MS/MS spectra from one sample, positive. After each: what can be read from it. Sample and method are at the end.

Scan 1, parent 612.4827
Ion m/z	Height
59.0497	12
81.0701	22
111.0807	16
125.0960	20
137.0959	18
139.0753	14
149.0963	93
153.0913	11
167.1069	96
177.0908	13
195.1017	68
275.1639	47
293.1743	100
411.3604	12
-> Tentative composition C35H66NO7+. Eluted at 6.6 min.

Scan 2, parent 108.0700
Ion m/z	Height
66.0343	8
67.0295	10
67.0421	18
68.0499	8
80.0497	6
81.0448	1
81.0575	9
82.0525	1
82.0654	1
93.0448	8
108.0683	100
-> Low-mass fragments fit 93.0448 C5H5N2+, 80.0497 C5H6N+, 68.0499 C4H6N+, 67.0295 C3H3N2+, 66.0343 C4H4N+. No confident formula. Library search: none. Eluted at 6.6 min.

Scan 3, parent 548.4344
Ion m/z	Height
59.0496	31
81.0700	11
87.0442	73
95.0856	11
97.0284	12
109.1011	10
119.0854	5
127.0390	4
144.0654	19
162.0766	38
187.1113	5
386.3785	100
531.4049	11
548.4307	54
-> Tentative composition C33H58NO5+. Eluted at 6.5 min.

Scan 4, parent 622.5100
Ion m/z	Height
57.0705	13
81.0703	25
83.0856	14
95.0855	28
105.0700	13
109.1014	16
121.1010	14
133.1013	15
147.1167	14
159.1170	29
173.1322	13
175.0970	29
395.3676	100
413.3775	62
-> Low-mass fragments fit 159.1170 C12H15+, 109.1014 C8H13+, 95.0855 C7H11+, 83.0856 C6H11+, 81.0703 C6H9+. No confident formula. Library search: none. Eluted at 6.3 min.

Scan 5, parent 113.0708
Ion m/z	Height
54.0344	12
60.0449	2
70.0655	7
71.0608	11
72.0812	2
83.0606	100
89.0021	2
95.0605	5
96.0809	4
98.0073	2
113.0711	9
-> Mass differences fit CH2O to 83.0606, C2H2O to 71.0608. Ion C5H9N2O+, likely [M+H]+ of C5H8N2O; structure open. Eluted at 6.2 min.

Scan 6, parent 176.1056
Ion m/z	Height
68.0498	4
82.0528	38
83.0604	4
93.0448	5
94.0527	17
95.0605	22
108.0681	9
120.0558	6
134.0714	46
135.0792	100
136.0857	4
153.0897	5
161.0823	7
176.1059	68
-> Low-mass fragments fit 134.0714 C7H8N3+. No confident formula. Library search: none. Eluted at 6.3 min.

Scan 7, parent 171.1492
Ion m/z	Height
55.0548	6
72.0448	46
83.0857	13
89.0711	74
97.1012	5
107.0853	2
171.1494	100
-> Ion C9H19N2O+, likely [M+H]+ of C9H18N2O; structure open. Eluted at 6.2 min.
Candidates for C9H18N2O [M+H]+, with the chance of each: 3-Cyclohexyl-1,1-dimethylurea, CN(C)C(=O)NC1CCCCC1 (0.28); other (0.72)

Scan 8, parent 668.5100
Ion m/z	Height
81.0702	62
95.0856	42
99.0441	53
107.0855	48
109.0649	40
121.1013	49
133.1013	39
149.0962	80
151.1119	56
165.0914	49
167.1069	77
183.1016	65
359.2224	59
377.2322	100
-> Ion C38H70NO8+, likely [M+NH4]+ of C38H66O8; structure open. Eluted at 6.3 min.

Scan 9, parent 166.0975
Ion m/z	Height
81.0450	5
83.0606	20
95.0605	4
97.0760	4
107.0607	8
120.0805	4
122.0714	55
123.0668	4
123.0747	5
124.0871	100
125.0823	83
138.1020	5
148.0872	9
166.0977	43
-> Mass differences fit C2H2O to 124.0871. Ion C8H12N3O+, likely [M+H]+ of C8H11N3O; structure open. Eluted at 6.4 min.
Candidates for C8H11N3O [M+H]+, with the chance of each: N-[(2-methylpyrimidin-4-yl)methyl]acetamide, CC(=O)NCc1ccnc(C)n1 (0.05); CC(=O)Cc1cnc(C)nc1N (in silico) (0.05); Cc1ncc(CCC=O)c(N)n1 (in silico) (0.03); other (0.87)

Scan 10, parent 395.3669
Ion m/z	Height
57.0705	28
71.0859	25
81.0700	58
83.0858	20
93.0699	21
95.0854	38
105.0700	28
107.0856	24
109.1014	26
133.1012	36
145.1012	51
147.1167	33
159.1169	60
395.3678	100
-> Ion C29H47+, likely [M+H-2H2O]+ of C29H50O2; structure open. Likely class: Steroids and steroid derivatives. Eluted at 6.5 min.

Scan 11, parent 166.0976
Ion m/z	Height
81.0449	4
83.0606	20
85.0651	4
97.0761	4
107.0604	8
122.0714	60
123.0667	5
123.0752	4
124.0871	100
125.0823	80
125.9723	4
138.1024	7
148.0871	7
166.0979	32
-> Mass differences fit C2H2O to 124.0871. Ion C8H12N3O+, likely [M+H]+ of C8H11N3O; structure open. Eluted at 6.5 min.
Candidates for C8H11N3O [M+H]+, with the chance of each: N-[(2-methylpyrimidin-4-yl)methyl]acetamide, CC(=O)NCc1ccnc(C)n1 (0.05); CC(=O)Cc1cnc(C)nc1N (in silico) (0.05); Cc1ncc(CCC=O)c(N)n1 (in silico) (0.03); other (0.87)

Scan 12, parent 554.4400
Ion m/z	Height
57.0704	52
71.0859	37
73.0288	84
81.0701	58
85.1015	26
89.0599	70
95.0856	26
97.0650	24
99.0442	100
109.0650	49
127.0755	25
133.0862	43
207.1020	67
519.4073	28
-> Tentative composition C32H60NO6+. This ion alone may not settle the call. Eluted at 6.3 min.

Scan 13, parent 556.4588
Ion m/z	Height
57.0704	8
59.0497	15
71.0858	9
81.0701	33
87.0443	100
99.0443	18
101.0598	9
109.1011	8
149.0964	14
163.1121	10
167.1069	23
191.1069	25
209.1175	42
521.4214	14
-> Mass differences fit H2O + NH3 to 521.4214. Ion C32H62NO6+, likely [M+NH4]+ of C32H58O6; structure open. Eluted at 6.2 min.

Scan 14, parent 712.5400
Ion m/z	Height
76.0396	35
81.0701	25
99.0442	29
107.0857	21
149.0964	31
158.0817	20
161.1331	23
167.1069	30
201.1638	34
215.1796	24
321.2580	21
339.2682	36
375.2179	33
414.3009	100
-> Low-mass fragments fit 161.1331 C12H17+, 107.0857 C8H11+, 99.0442 C5H7O2+, 81.0701 C6H9+, 76.0396 C2H6NO2+. No confident formula. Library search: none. Eluted at 6.3 min.

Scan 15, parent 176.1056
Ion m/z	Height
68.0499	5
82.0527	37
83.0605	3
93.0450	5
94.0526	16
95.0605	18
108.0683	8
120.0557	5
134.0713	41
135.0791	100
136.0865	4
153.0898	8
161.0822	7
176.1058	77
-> Low-mass fragments fit 134.0713 C7H8N3+, 120.0557 C6H6N3+. No confident formula. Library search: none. Eluted at 6.5 min.

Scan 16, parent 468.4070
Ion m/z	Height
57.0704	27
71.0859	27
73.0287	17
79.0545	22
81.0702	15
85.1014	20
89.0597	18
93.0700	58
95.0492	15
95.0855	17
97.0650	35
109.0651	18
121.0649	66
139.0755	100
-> Low-mass fragments fit 97.0650 C6H9O+, 93.0700 C7H9+, 79.0545 C6H7+, 71.0859 C5H11+, 57.0704 C4H9+. No confident formula. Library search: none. Eluted at 6.6 min.

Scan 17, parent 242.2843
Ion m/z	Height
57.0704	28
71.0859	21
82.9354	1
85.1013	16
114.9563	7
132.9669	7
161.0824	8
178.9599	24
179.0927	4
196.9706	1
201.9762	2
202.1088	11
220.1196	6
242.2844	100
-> Ion formula C16H36N+; adduct and structure open. Eluted at 6.6 min.

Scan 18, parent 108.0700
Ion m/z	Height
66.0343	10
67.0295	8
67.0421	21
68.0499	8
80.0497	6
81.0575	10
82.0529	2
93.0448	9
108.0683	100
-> Low-mass fragments fit 93.0448 C5H5N2+, 80.0497 C5H6N+, 68.0499 C4H6N+, 67.0295 C3H3N2+, 66.0343 C4H4N+. No confident formula. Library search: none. Eluted at 6.2 min.

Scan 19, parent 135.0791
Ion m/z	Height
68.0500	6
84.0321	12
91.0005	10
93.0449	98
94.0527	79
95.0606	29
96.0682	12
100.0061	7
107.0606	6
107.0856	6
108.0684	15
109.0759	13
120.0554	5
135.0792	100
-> Mass differences fit HCN to 108.0684. Low-mass fragments fit 107.0856 C8H11+, 107.0606 C6H7N2+, 95.0606 C5H7N2+, 93.0449 C5H5N2+, 68.0500 C4H6N+. No confident formula. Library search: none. Eluted at 6.4 min.

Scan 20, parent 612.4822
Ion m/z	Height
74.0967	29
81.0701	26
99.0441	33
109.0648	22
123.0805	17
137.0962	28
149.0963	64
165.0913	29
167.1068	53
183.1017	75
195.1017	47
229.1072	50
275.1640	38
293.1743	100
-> Tentative composition C35H66NO7+. Eluted at 6.4 min.

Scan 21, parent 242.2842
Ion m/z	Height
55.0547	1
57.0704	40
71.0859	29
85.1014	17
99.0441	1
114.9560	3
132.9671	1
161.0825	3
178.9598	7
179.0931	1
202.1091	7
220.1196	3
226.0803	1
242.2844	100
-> Ion formula C16H36N+; adduct and structure open. Likely class: Organonitrogen compounds. A better scan would help confirm this. Eluted at 6.2 min.

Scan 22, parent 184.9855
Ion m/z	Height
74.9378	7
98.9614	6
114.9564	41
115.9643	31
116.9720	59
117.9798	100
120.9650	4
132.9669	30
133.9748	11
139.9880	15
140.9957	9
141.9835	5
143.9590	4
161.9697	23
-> Likely inorganic or metal-containing ion. Eluted at 6.4 min.

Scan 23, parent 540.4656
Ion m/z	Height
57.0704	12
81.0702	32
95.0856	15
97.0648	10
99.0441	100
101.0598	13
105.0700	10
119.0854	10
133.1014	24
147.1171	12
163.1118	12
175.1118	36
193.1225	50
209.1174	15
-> Tentative composition C32H62NO5+. This ion alone may not settle the call. Eluted at 6.4 min.

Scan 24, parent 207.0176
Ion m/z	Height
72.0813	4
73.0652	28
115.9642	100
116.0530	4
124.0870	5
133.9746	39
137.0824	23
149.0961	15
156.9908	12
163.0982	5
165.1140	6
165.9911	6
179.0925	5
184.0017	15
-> Likely inorganic or metal-containing ion. A better scan would help confirm this. Eluted at 6.6 min.

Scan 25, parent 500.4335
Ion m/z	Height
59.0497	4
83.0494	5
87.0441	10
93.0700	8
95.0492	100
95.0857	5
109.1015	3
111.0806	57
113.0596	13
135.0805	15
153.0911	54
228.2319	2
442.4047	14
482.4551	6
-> Low-mass fragments fit 111.0806 C7H11O+, 95.0857 C7H11+, 95.0492 C6H7O+, 93.0700 C7H9+, 87.0441 C4H7O2+. Ranked ion formulas (unconfirmed): C29H58NO5+, score 0.37. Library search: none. Eluted at 6.3 min.

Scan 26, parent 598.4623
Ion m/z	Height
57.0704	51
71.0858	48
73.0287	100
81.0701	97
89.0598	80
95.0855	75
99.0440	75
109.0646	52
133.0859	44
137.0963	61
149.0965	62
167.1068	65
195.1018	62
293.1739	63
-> Low-mass fragments fit 137.0963 C9H13O+, 95.0855 C7H11+, 89.0598 C4H9O2+, 81.0701 C6H9+, 73.0287 C3H5O2+. Commonly read as 89.0598 (polyethylene glycol unit), though other structures fit. No confident formula. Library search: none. Eluted at 6.2 min.

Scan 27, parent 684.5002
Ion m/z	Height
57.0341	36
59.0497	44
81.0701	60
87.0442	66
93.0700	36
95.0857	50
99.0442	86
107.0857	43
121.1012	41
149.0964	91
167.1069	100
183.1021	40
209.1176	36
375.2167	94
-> Tentative composition C38H70NO9+. This ion alone may not settle the call. Eluted at 6.1 min.

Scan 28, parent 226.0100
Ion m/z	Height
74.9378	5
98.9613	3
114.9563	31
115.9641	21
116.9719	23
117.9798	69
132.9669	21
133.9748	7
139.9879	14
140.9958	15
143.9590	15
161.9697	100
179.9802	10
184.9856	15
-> Likely inorganic or metal-containing ion. Eluted at 6.5 min.

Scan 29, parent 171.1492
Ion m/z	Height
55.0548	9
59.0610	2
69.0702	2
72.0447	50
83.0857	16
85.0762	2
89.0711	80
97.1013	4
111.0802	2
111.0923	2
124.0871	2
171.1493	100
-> Ion C9H19N2O+, likely [M+H]+ of C9H18N2O; structure open. Eluted at 6.4 min.
Candidates for C9H18N2O [M+H]+, with the chance of each: 3-Cyclohexyl-1,1-dimethylurea, CN(C)C(=O)NC1CCCCC1 (0.28); other (0.72)

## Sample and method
Species: Homo sapiens
Instrument: Q Exactive
Method: C18 positive ESI, Q Exactive
Clinical group: healthy
Material: feces
Extract: ethanol-water (9:1)
Data set: Amerindians UrbanizationGradient
Accession: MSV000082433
